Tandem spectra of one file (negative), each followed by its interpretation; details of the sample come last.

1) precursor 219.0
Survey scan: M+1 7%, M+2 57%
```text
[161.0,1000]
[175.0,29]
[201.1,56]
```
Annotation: Tentative composition C8H5Cl2O3-. This scan alone may not settle the call. tR 1479 s. Energy setting: 35.

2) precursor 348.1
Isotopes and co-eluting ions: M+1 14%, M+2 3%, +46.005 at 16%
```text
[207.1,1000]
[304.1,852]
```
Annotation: Tentative composition C16H18N3O4S-. This scan alone may not settle the call. tR 1490 s. Energy setting: 35.

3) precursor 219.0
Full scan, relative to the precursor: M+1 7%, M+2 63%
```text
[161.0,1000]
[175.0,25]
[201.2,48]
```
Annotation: Composition C8H5Cl2O3-; not identified further. This scan alone may not settle the call. tR 1476 s. Energy setting: 35.

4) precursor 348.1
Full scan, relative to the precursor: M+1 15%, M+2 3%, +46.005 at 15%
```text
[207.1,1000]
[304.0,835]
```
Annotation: Tentative composition C16H18N3O4S-. This scan alone may not settle the call. tR 1484 s. Energy setting: 35.

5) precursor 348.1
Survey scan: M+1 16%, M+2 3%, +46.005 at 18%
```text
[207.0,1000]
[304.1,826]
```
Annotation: Tentatively Ampicillin, CC1(C)SC2C(NC(=O)C(N)c3ccccc3)C(=O)N2C1C(=O)O or a related isomer (C16H19N3O4S, [M-H]-). This scan alone may not settle the call. (p = 0.56). tR 1486 s. Energy setting: 35.
Candidates for C16H19N3O4S [M-H]-, with the chance of each: 0.56 Ampicillin, CC1(C)SC2C(NC(=O)C(N)c3ccccc3)C(=O)N2C1C(=O)O; 0.06 CC1(C)SC2CN(NC(=O)Cc3ccccc3)C(=O)N2C1C(=O)O; 0.06 Penicillin T, CC1(C)SC2C(NC(=O)Cc3ccc(N)cc3)C(=O)N2C1C(=O)O; 0.04 cephradine, CC1=C(C(=O)O)N2C(=O)C(NC(=O)C(N)C3=CCC=CC3)C2SC1; 0.28 none of these

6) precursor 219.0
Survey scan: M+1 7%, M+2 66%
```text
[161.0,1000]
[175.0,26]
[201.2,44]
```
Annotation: Composition C8H5Cl2O3-; not identified further. This scan alone may not settle the call. tR 1474 s. Energy setting: 35.

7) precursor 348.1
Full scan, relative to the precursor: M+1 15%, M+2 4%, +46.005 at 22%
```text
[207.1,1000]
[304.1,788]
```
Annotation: Tentatively Ampicillin, CC1(C)SC2C(NC(=O)C(N)c3ccccc3)C(=O)N2C1C(=O)O or a related isomer (C16H19N3O4S, [M-H]-). This scan alone may not settle the call. (p = 0.56). tR 1488 s. Energy setting: 35.
Candidates for C16H19N3O4S [M-H]-, with the chance of each: 0.56 Ampicillin, CC1(C)SC2C(NC(=O)C(N)c3ccccc3)C(=O)N2C1C(=O)O; 0.06 CC1(C)SC2CN(NC(=O)Cc3ccccc3)C(=O)N2C1C(=O)O; 0.06 Penicillin T, CC1(C)SC2C(NC(=O)Cc3ccc(N)cc3)C(=O)N2C1C(=O)O; 0.04 cephradine, CC1=C(C(=O)O)N2C(=O)C(NC(=O)C(N)C3=CCC=CC3)C2SC1; 0.28 none of these

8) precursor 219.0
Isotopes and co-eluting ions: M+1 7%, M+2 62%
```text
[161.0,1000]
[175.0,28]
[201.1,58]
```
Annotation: Tentative composition C8H5Cl2O3-. This scan alone may not settle the call. tR 1483 s. Energy setting: 35.

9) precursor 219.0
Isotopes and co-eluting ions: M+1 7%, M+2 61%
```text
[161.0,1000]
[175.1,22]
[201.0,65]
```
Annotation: Composition C8H5Cl2O3-; not identified further. This scan alone may not settle the call. tR 1488 s. Energy setting: 35.

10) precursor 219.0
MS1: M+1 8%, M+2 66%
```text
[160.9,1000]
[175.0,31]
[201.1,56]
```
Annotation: Composition C8H5Cl2O3-; not identified further. This scan alone may not settle the call. tR 1481 s. Energy setting: 35.

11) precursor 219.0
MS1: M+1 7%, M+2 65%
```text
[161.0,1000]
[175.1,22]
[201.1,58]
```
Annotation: Composition C8H5Cl2O3-; not identified further. This scan alone may not settle the call. tR 1486 s. Energy setting: 35.

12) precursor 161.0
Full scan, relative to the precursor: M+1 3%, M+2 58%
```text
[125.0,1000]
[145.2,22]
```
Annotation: Tentative composition C6H3Cl2O-. May be an in-source fragment. tR 1482 s. Energy setting: 35.

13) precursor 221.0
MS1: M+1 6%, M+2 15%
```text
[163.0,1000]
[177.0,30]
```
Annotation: Composition C8H5Cl2O3-; not identified further. The selected precursor is its M+2 isotope peak. tR 1488 s. Energy setting: 35.

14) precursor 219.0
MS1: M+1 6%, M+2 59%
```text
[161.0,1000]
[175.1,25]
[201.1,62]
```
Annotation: Composition C8H5Cl2O3-; not identified further. This scan alone may not settle the call. tR 1485 s. Energy setting: 35.

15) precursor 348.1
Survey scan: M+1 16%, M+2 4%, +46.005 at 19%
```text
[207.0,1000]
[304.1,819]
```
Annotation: Tentatively Ampicillin, CC1(C)SC2C(NC(=O)C(N)c3ccccc3)C(=O)N2C1C(=O)O or a related isomer (C16H19N3O4S, [M-H]-). This scan alone may not settle the call. (p = 0.56). tR 1483 s. Energy setting: 35.
Candidates for C16H19N3O4S [M-H]-, with the chance of each: 0.56 Ampicillin, CC1(C)SC2C(NC(=O)C(N)c3ccccc3)C(=O)N2C1C(=O)O; 0.06 CC1(C)SC2CN(NC(=O)Cc3ccccc3)C(=O)N2C1C(=O)O; 0.06 Penicillin T, CC1(C)SC2C(NC(=O)Cc3ccc(N)cc3)C(=O)N2C1C(=O)O; 0.04 cephradine, CC1=C(C(=O)O)N2C(=O)C(NC(=O)C(N)C3=CCC=CC3)C2SC1; 0.28 none of these

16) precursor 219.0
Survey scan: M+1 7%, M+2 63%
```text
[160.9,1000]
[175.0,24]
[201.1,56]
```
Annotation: Composition C8H5Cl2O3-; not identified further. This scan alone may not settle the call. tR 1478 s. Energy setting: 35.

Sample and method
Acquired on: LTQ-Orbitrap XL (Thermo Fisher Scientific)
Run details: blank or medium control
Title: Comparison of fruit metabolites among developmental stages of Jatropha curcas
